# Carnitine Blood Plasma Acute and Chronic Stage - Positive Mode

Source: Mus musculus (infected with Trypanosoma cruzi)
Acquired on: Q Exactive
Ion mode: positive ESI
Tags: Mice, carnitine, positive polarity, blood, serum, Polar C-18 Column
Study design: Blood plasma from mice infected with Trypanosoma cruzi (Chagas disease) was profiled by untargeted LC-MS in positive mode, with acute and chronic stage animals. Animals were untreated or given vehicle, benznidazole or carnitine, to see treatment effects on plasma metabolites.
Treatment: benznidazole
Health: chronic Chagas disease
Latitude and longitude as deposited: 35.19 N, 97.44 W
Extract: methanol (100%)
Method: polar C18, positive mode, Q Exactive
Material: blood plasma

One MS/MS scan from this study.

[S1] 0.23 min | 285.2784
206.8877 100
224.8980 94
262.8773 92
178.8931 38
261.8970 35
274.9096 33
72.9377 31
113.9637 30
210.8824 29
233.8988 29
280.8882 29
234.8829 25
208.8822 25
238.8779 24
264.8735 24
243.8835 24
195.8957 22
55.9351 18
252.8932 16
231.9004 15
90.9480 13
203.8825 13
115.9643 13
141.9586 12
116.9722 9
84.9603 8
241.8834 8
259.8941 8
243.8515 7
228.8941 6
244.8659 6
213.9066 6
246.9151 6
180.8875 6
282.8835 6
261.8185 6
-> Tentative composition C18H37O2+. Some main peaks are unassigned, so the spectrum may be mixed.
